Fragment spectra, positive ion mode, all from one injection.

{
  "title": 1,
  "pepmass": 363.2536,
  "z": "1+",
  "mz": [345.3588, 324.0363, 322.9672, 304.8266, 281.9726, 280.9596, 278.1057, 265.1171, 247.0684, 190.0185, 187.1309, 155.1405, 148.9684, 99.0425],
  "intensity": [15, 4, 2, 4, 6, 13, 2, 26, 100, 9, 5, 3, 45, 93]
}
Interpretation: Ion formula probably C22H35O4+. A better scan would help confirm this. Much of the strong signal is not assigned to this ion. Elutes at 1.4 min.

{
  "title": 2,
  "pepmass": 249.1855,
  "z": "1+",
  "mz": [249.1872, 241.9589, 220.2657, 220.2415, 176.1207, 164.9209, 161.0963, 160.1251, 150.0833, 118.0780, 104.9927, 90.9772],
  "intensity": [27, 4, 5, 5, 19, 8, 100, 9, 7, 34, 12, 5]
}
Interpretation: Ranked ion formulas (unconfirmed): C16H25O2+ (score 0.45, explains 46%). Elutes at 1.6 min.

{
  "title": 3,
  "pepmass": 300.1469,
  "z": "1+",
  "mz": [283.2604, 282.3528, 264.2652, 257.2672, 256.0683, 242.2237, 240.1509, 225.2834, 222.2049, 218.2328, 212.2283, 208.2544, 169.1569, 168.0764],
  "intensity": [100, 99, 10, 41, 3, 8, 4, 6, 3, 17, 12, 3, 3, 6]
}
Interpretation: Ion formula probably C14H23ClN3O2+. A better scan would help confirm this. Much of the strong signal is not assigned to this ion. Elutes at 1.5 min.

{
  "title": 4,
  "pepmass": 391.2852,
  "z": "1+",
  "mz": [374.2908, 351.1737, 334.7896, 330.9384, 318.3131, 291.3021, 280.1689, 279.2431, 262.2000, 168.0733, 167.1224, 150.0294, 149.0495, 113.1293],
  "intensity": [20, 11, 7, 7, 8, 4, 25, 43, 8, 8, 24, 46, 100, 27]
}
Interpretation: Ion formula probably C24H39O4+. A better scan would help confirm this. Much of the strong signal is not assigned to this ion. Elutes at 1.1 min.

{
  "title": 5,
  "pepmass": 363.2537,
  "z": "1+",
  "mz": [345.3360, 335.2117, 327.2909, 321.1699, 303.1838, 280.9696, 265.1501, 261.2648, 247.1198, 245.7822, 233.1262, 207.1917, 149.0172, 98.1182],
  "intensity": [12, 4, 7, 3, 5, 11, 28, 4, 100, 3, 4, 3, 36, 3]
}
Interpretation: Ion formula probably C22H35O4+. A better scan would help confirm this. Much of the strong signal is not assigned to this ion. Elutes at 0.8 min.

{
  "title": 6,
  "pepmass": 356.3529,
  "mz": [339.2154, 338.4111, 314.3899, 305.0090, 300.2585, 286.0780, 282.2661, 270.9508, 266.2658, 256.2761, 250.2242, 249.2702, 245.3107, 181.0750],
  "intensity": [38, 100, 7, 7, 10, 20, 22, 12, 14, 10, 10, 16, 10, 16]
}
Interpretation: Ion formula probably C22H46NO2+. Much of the strong signal is not assigned to this ion. Elutes at 1.3 min.

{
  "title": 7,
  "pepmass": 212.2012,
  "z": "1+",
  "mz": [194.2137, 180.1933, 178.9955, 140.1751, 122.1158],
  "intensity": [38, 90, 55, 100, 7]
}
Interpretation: Ion formula probably C13H26NO+. Much of the strong signal is not assigned to this ion. Elutes at 1.2 min.

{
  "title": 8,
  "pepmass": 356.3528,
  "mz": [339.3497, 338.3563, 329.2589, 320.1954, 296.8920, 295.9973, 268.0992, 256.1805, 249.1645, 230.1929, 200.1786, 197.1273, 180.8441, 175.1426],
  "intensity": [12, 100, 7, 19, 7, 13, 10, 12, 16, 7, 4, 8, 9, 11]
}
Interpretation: Ion formula probably C22H46NO2+. Much of the strong signal is not assigned to this ion. Elutes at 0.9 min.

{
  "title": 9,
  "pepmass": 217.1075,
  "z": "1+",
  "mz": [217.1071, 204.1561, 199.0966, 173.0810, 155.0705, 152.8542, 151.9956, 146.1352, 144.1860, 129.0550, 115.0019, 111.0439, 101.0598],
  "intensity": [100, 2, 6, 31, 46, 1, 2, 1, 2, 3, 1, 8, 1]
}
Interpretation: Ion formula probably C10H17O5+. The call may need more than this one scan. Elutes at 1.5 min.
Chance of each structure: bis(2-hydroxyethyl) hexanedioate, O=C(CCCCC(=O)OCCO)OCCO as [M+H-H2O]+: 0.07; Lactone G (AA-DEG), O=C1CCCCC(=O)OCCOCCO1 as [M+H]+: 0.07; 6-[2-(2-hydroxyethoxy)ethoxy]-6-oxohexanoic acid, O=C(O)CCCCC(=O)OCCOCCO as [M+H-H2O]+: 0.05; none of these: 0.81
Peak formulas, by exact mass: 111.0439 C6H7O2+; 129.0550 C6H9O3+ loss of C4H8O2; 155.0705 C8H11O3+ loss of C2H6O2; 173.0810 C8H13O4+ loss of C2H4O; 199.0966 C10H15O4+ loss of H2O; 217.1071 precursor

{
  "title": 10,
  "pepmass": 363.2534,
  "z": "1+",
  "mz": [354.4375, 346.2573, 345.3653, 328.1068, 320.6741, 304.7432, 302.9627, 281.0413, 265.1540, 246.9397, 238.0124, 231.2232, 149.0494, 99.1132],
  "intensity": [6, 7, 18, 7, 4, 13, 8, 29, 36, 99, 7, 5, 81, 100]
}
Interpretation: Ion formula probably C22H35O4+. A better scan would help confirm this. Much of the strong signal is not assigned to this ion. Elutes at 1.2 min.

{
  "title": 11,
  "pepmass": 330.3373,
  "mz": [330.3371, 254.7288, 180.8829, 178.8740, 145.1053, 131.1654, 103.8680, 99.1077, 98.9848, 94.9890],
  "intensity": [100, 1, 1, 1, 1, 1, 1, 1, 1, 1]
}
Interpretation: Ion formula probably C20H44NO2+. Elutes at 1.0 min.

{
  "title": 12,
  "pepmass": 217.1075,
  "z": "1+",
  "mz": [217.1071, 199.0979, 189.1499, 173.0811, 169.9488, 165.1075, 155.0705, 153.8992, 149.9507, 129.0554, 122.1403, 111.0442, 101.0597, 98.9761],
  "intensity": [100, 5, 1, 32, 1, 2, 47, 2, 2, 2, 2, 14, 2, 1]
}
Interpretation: Ion formula probably C10H17O5+. The call may need more than this one scan. Elutes at 1.0 min.
Chance of each structure: bis(2-hydroxyethyl) hexanedioate, O=C(CCCCC(=O)OCCO)OCCO as [M+H-H2O]+: 0.07; Lactone G (AA-DEG), O=C1CCCCC(=O)OCCOCCO1 as [M+H]+: 0.07; 6-[2-(2-hydroxyethoxy)ethoxy]-6-oxohexanoic acid, O=C(O)CCCCC(=O)OCCOCCO as [M+H-H2O]+: 0.05; none of these: 0.81
Peak formulas, by exact mass: 111.0442 C6H7O2+; 155.0705 C8H11O3+ loss of C2H6O2; 173.0811 C8H13O4+ loss of C2H4O; 217.1071 precursor

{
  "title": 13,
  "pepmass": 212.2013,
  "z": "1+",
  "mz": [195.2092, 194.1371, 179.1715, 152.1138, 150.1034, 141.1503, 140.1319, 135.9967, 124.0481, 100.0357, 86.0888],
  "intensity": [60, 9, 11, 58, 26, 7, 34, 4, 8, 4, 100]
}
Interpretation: Ion formula probably C13H26NO+. Much of the strong signal is not assigned to this ion. Elutes at 1.4 min.

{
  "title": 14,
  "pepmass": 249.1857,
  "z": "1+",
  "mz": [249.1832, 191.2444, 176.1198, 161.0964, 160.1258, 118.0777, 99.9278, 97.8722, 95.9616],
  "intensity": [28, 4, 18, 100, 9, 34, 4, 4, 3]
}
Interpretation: Ranked ion formulas (unconfirmed): C16H25O2+ (score 0.32, explains 65%). Elutes at 0.9 min.

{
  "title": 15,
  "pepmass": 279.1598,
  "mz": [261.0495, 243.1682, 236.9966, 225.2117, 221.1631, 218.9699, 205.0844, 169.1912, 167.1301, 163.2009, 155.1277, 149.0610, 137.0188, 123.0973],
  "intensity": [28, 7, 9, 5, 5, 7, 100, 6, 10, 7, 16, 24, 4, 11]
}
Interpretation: Ion formula probably C16H23O4+. A better scan would help confirm this. Elutes at 1.1 min.

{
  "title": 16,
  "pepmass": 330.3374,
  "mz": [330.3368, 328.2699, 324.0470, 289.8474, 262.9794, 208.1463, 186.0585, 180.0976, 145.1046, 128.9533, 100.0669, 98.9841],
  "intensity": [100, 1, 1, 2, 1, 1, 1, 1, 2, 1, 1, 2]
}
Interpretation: Ion formula probably C20H44NO2+. Elutes at 1.3 min.

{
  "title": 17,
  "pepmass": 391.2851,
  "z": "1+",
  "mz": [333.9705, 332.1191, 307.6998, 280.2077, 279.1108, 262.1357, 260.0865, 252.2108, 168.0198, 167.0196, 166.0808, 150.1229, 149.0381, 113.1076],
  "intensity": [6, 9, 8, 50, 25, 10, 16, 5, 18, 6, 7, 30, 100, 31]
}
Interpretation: Ion formula probably C24H39O4+. A better scan would help confirm this. Much of the strong signal is not assigned to this ion. Elutes at 1.3 min.

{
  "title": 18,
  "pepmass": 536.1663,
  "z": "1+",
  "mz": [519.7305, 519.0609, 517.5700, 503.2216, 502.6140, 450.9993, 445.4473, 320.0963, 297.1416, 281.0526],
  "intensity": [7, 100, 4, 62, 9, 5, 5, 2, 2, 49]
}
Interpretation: Reads as siloxane background ion. A better scan would help confirm this. Elutes at 1.4 min.

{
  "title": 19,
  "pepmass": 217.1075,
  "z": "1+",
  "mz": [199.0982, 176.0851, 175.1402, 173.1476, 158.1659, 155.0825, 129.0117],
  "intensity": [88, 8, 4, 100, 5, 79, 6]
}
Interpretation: Mass differences fit H2O to 199.0982. Elutes at 1.0 min.

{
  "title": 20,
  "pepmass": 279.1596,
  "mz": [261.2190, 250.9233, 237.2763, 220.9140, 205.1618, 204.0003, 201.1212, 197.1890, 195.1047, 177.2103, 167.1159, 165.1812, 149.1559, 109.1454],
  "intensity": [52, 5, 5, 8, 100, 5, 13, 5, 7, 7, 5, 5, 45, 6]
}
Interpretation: Ion formula probably C16H23O4+. A better scan would help confirm this. Much of the strong signal is not assigned to this ion. Elutes at 1.5 min.

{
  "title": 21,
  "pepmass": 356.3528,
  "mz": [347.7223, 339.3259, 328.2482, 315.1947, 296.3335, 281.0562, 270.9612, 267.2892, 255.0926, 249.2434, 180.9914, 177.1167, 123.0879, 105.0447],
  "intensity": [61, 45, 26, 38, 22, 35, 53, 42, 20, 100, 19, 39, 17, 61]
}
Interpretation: The ion is C22H46NO2+. Much of the strong signal is not assigned to this ion. Elutes at 1.1 min.

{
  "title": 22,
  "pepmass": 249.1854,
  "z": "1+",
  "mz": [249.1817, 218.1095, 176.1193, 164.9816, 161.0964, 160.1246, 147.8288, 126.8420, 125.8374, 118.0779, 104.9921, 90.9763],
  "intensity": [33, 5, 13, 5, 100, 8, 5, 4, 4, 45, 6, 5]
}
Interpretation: Ranked ion formulas (unconfirmed): C16H25O2+ (score 0.72, explains 60%). Elutes at 1.2 min.

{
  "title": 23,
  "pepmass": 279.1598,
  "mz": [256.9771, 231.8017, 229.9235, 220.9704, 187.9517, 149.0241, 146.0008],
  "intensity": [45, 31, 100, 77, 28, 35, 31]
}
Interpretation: Ion formula probably C16H23O4+. A better scan would help confirm this. Elutes at 1.1 min.

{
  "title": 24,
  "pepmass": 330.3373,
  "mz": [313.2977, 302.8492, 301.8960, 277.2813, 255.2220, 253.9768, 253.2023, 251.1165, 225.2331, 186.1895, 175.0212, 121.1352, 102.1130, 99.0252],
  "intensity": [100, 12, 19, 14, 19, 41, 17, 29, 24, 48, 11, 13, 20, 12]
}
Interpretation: Ion formula probably C20H44NO2+. Much of the strong signal is not assigned to this ion. Elutes at 1.0 min.

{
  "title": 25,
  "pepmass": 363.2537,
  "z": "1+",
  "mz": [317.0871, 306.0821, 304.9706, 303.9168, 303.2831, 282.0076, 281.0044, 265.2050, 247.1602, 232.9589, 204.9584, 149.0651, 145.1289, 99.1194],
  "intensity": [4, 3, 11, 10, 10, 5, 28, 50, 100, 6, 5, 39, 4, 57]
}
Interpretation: Ion formula probably C22H35O4+. A better scan would help confirm this. Much of the strong signal is not assigned to this ion. Elutes at 1.6 min.

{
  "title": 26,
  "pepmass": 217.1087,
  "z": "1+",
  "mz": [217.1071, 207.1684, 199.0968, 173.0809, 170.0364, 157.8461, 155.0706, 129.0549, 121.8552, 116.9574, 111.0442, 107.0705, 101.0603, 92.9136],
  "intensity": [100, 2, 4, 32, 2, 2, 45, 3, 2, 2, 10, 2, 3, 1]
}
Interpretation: Low-mass fragments fit 155.0706 C8H11O3+, 129.0549 C6H9O3+, 111.0442 C6H7O2+, 101.0603 C5H9O2+. Elutes at 1.1 min.

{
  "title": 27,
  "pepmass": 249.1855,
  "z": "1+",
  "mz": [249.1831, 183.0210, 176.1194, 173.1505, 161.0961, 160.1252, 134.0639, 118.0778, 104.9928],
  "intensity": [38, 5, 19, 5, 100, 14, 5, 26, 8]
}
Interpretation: Ranked ion formulas (unconfirmed): C16H25O2+ (score 0.62, explains 71%). Elutes at 1.4 min.

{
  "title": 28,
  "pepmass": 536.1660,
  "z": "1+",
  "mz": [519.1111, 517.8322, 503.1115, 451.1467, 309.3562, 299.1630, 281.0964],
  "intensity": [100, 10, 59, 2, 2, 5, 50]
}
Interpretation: Reads as siloxane background ion. A better scan would help confirm this. Elutes at 1.2 min.

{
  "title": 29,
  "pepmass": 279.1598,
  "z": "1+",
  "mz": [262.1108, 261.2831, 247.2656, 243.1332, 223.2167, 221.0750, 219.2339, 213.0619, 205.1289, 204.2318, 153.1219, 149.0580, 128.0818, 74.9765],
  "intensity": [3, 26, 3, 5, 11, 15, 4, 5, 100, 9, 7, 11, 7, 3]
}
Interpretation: Ion formula probably C16H23O4+. A better scan would help confirm this. Much of the strong signal is not assigned to this ion. Elutes at 1.3 min.

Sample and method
Sample origin: Homo sapiens
Acquired on: LTQ Orbitrap Velos
Time: 48 h
Strain: HEK293T
Treatment: viral protein NSP8 plasmid
Material: cells
Project: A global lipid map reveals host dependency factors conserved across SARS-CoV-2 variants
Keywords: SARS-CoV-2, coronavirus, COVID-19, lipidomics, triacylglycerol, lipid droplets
